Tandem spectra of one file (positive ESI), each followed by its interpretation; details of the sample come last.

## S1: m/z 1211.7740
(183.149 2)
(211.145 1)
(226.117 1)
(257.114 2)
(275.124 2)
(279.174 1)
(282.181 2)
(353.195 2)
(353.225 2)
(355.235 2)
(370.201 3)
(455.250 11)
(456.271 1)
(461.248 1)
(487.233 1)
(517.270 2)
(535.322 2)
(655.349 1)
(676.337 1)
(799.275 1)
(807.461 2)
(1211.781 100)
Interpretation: [M+Na]+ of C59H104N12O13; a weak lead is Trichorozin-IV, CCC(C)C(NC(=O)C(CCC(N)=O)NC(=O)C(C)(C)NC(C)=O)C(=O)NC(CC(C)C)C(=O)NC(C)(C)C(=O)N1CCCC1C(=O)NC(C(=O)NC(CC(C)C)C(=O)NC(C)(C)C(=O)N1CCCC1C(=O)NC(CO)CC(C)C)C(C)CC or something close to it. Another ion of the same compound would help confirm this. (p = 0.51). Retention 383 s.
Fragment ions: 183.149 C10H19N2O+ | 211.145 C11H19N2O2+ | 279.174 C20H23O+ | 282.181 C14H24N3O3+ | 1211.781 C59H104N12NaO13+ (precursor)

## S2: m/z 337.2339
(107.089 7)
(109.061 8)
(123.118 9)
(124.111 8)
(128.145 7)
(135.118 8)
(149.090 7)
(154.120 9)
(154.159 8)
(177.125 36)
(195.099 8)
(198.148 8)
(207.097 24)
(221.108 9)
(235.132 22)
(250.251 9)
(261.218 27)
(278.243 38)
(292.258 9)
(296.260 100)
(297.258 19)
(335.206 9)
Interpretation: Tentative composition C18H34NaO4+. A better scan would help confirm this. Some main peaks are unassigned, so the spectrum may be mixed. Retention 386 s.

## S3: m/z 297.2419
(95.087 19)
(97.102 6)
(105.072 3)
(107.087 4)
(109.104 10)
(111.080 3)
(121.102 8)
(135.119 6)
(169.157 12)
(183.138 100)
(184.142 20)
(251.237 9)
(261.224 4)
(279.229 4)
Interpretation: Tentative composition C18H33O3+. A better scan would help confirm this. (p = 0.83). Retention 391 s.
Fragment ions: 97.102 C7H13+ | 121.102 C9H13+ | 183.138 C11H19O2+ | 251.237 C17H31O+ loss of CH2O2

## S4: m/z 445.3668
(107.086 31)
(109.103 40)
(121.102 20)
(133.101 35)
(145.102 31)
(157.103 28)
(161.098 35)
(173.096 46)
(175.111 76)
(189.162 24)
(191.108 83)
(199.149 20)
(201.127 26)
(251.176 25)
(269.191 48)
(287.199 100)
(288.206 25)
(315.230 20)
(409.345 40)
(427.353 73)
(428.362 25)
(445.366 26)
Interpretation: Tentative composition C27H50NaO3+. Another ion of the same compound would help confirm this. Retention 397 s.

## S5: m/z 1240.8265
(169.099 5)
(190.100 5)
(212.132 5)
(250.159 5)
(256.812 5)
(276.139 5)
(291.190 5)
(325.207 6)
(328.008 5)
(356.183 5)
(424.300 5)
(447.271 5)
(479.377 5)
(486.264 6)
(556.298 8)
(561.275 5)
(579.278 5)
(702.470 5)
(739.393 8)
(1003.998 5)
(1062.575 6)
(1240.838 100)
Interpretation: [M+Na]+ of C62H111N11O13; a weak lead is Cyclosporin C, CC=CCC(C)C(O)C1C(=O)NC(C(C)O)C(=O)N(C)CC(=O)N(C)C(CC(C)C)C(=O)NC(C(C)C)C(=O)N(C)C(CC(C)C)C(=O)NC(C)C(=O)NC(C)C(=O)N(C)C(CC(C)C)C(=O)N(C)C(CC(C)C)C(=O)N(C)C(C(C)C)C(=O)N1C or something close to it. (p = 0.58). Retention 409 s.
Chance of each structure for C62H111N11O13 [M+Na]+: Cyclosporin C, CC=CCC(C)C(O)C1C(=O)NC(C(C)O)C(=O)N(C)CC(=O)N(C)C(CC(C)C)C(=O)NC(C(C)C)C(=O)N(C)C(CC(C)C)C(=O)NC(C)C(=O)NC(C)C(=O)N(C)C(CC(C)C)C(=O)N(C)C(CC(C)C)C(=O)N(C)C(C(C)C)C(=O)N1C (0.58) | [8'-Hydroxy-MeBmt]1-CsA, CCC1NC(=O)C(C(O)C(C)CC=CCO)N(C)C(=O)C(C(C)C)N(C)C(=O)C(CC(C)C)N(C)C(=O)C(CC(C)C)N(C)C(=O)C(C)NC(=O)C(C)NC(=O)C(CC(C)C)N(C)C(=O)C(C(C)C)NC(=O)C(CC(C)C)N(C)C(=O)CN(C)C1=O (0.11) | something else (0.31)
Fragment ions: 190.100 C12H14O2+• | 250.159 C18H20N+ | 1240.838 C62H111N11NaO13+ (precursor)

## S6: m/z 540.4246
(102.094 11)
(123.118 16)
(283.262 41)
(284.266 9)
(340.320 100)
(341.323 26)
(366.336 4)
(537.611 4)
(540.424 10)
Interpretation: Tentative composition C31H58NO6+. A better scan would help confirm this. Retention 409 s.

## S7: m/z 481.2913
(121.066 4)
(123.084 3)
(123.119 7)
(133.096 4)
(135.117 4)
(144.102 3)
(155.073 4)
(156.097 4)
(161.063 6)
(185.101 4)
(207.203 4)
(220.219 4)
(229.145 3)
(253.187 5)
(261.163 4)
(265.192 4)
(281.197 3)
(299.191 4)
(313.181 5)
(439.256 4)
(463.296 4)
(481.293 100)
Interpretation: Tentative composition C28H42NaO5+. Another ion of the same compound would help confirm this. Retention 410 s.

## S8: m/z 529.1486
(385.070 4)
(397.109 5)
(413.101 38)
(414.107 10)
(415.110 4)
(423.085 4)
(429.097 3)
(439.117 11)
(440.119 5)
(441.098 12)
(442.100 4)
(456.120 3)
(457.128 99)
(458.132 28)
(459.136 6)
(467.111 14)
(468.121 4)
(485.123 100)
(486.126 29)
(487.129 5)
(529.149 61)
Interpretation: C30H25O9+; most likely C30H24O9 as [M+H]+. No structure assigned. A better scan would help confirm this. (p = 0.81). Retention 413 s.
Chance of each structure: Chrysoaphin-sl-1, CC1OC(C)C2OC3=CC(=O)c4c(O)c5c6c7c8c9c(c(O)c1c2c9c3c47)C(=O)CC8(O)OC6C(C)OC5C as [M+H]+ (0.21) | xanthoaphin, CC1OC(C)C2OC3(O)CC(=O)c4c(O)c5c6c7c8c9c(c(O)c1c2c9c3c47)C(=O)CC8(O)OC6C(C)OC5C as [M+H-H2O]+ (0.10) | something else (0.69)
Fragment ions: 397.109 C25H17O5+ | 413.101 C25H17O6+ | 439.117 C27H19O6+ loss of C3H6O3 | 441.098 C26H17O7+ loss of C4H8O2 | 457.128 C27H21O7+ loss of C3H4O2 | 467.111 C28H19O7+ loss of C2H6O2 | 485.123 C28H21O8+ loss of C2H4O | 529.149 C30H25O9+ (precursor)

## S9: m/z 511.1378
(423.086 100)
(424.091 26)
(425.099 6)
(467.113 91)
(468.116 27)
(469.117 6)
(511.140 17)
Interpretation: Tentative composition C30H23O8+. Another ion of the same compound would help confirm this. (p = 0.77). Retention 414 s.
Fragment ions: 423.086 C26H15O6+ loss of C4H8O2 | 467.113 C28H19O7+ loss of C2H4O | 511.140 C30H23O8+ (precursor)

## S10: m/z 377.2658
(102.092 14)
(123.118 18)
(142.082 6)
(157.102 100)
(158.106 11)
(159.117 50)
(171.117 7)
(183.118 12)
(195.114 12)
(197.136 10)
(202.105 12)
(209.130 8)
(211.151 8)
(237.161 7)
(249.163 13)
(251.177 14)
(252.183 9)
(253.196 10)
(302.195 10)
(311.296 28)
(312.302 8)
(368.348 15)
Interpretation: Likely the lipid MG 18:2 (C21H38O4, [M+Na]+). Another ion of the same compound would help confirm this. (p = 0.89). Retention 416 s.
Fragment ions: 157.102 C12H13+ | 159.117 C12H15+ | 171.117 C13H15+ | 183.118 C14H15+ | 253.196 C19H25+

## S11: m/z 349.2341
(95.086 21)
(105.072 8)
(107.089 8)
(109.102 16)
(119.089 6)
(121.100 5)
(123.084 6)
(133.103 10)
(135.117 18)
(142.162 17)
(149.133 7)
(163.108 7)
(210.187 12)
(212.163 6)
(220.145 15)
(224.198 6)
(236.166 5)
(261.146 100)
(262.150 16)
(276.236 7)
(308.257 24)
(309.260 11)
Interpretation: C19H34NaO4+; most likely C19H34O4 as [M+Na]+. No structure assigned. (p = 0.78). Retention 417 s.
Fragment ions: 95.086 C7H11+ | 135.117 C10H15+ | 149.133 C11H17+ | 261.146 C14H22NaO3+ loss of C5H12O

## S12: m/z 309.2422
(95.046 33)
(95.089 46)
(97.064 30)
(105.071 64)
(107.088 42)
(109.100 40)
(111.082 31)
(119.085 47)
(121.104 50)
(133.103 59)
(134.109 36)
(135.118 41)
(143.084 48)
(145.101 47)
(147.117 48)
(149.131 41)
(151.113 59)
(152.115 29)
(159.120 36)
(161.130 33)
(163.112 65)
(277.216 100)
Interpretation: Ion formula C19H33O3+; adduct and structure open. A better scan would help confirm this. Retention 418 s.

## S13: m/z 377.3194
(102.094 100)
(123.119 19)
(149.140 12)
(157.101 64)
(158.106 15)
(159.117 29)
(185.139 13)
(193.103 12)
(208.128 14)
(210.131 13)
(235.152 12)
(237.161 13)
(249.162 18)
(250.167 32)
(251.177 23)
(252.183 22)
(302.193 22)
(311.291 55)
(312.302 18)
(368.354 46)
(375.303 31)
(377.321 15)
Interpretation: Tentative composition C28H41+. Some main peaks are unassigned, so the spectrum may be mixed. Retention 418 s.

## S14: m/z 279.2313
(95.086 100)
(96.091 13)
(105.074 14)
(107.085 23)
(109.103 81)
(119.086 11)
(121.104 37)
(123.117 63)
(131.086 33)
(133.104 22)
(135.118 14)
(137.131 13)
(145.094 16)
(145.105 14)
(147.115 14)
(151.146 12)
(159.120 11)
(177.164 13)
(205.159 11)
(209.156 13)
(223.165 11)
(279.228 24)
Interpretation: Ion formula C18H31O2+; adduct and structure open. A better scan would help confirm this. Retention 423 s.

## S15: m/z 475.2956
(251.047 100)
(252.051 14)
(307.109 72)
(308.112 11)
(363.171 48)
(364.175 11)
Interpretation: C28H44O4P+; most likely C28H43O4P as [M+H]+. No structure assigned. Class: Organic phosphoric acids and derivatives. (p = 0.90). Retention 424 s.
Chance of each structure for C28H43O4P [M+H]+: bis(2,4-ditert-butylphenyl) hydrogen phosphate, CC(C)(C)c1ccc(OP(=O)(O)Oc2ccc(C(C)(C)C)cc2C(C)(C)C)c(C(C)(C)C)c1 (0.30) | bis(2,6-ditert-butylphenyl) hydrogen phosphate, CC(C)(C)c1cccc(C(C)(C)C)c1OP(=O)(O)Oc1c(C(C)(C)C)cccc1C(C)(C)C (0.07) | CC(C)(C)CC(C)(C)c1ccc(OP(=O)(O)Oc2ccc(C(C)(C)CC(C)(C)C)cc2)cc1 (0.04) | bis(3,5-ditert-butylphenyl) hydrogen phosphate, CC(C)(C)c1cc(OP(=O)(O)Oc2cc(C(C)(C)C)cc(C(C)(C)C)c2)cc(C(C)(C)C)c1 (0.03) | something else (0.56)
Fragment ions: 251.047 C12H12O4P+ | 307.109 C16H20O4P+ | 363.171 C20H28O4P+

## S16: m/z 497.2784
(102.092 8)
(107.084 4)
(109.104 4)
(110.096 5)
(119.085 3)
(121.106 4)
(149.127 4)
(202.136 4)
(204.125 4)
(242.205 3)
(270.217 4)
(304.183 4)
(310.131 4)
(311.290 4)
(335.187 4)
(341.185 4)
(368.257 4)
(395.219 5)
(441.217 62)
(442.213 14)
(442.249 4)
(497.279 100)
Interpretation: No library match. No formula scored well. Mass differences fit C4H8 to 441.217. Fragments with one fitting formula: 110.096 C7H12N+, 102.092 C5H12NO+. Retention 425 s.

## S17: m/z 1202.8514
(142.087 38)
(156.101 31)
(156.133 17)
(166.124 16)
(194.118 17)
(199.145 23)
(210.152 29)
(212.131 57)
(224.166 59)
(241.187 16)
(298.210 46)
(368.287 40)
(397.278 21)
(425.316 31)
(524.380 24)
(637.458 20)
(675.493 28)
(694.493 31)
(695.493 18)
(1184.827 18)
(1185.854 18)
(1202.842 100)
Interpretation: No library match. No formula scored well. Fragments with one fitting formula: 142.087 C7H12NO2+. Retention 429 s.

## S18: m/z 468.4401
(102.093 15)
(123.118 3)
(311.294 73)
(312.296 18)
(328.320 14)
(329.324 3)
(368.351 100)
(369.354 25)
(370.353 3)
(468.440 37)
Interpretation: [M+H]+ of C29H57NO3; a weak lead is CCCCCCCCCCCCCCCCCC(=O)OCCN1C(C)(C)CC(O)CC1(C)C or something close to it. Class: Fatty Acyls. (p = 0.63). Retention 435 s.
Chance of each structure for C29H57NO3 [M+H]+: CCCCCCCCCCCCCCCCCC(=O)OCCN1C(C)(C)CC(O)CC1(C)C (0.63) | something else (0.37)
Fragment ions: 311.294 C20H39O2+ | 328.320 C20H42NO2+ | 368.351 C23H46NO2+ | 468.440 C29H58NO3+ (precursor)

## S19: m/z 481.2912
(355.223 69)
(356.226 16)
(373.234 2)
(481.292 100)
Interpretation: C28H42NaO5+; most likely C28H42O5 as [M+Na]+. No structure assigned. (p = 0.84). Retention 438 s.
Chance of each structure for C28H42O5 [M+Na]+: Chaxine B, CC(C)C(C)C=CC(C)C1CCC2C(=CC(=O)OC3(C)CCC(O)CC3=O)C(=O)CCC21C (0.30) | CC(C)C(C)C=CC(C)C1CCC2C(=CC(=O)OC3CCC(C)(O)C(=O)C3)C(=O)CCC21C (0.05) | something else (0.65)
Fragment ions: 355.223 C21H32NaO3+ | 481.292 C28H42NaO5+ (precursor)

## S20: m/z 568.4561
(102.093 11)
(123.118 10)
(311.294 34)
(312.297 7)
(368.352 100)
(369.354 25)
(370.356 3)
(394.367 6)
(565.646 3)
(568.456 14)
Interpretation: C33H62NO6+; most likely C33H61NO6 as [M+H]+. No structure assigned. A better scan would help confirm this. (p = 0.79). Retention 441 s.
Chance of each structure for C33H61NO6 [M+H]+: CCCCCCCCCCCCCCCCCC(=O)OCCN1C(C)(C)CC(OC(=O)CCC(=O)O)CC1(C)C (in silico) (0.15) | something else (0.85)
Fragment ions: 311.294 C20H39O2+ | 368.352 C23H46NO2+ | 394.367 C25H48NO2+ | 568.456 C33H62NO6+ (precursor)

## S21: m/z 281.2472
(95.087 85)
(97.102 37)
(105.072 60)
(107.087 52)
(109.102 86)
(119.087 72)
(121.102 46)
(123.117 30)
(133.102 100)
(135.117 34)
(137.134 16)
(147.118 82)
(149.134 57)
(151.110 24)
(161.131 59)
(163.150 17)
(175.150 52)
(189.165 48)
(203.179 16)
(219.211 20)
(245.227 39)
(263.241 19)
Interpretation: Ion formula C18H33O2+; adduct and structure open. Another ion of the same compound would help confirm this. Retention 444 s.

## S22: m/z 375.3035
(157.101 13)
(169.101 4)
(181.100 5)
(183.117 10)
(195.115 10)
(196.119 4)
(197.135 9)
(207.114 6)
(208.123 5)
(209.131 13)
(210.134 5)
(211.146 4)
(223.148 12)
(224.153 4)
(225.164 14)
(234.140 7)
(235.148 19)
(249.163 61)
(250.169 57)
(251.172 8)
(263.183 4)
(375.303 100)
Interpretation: Tentative composition C28H39+. A better scan would help confirm this. (p = 0.76). Retention 444 s.
Fragment ions: 157.101 C12H13+ | 169.101 C13H13+ | 183.117 C14H15+ | 223.148 C17H19+ | 225.164 C17H21+ | 234.140 C18H18+• | 235.148 C18H19+ | 249.163 C19H21+ | 375.303 C28H39+ (precursor)

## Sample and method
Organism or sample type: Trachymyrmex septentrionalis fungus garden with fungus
Instrument: maXis
Sample metadata: strain: JKS1884; material: fungus garden; method: C18 reverse phase, ESI positive, maXis Q-TOF; extract: dichloromethane-methanol 2:1
Dataset: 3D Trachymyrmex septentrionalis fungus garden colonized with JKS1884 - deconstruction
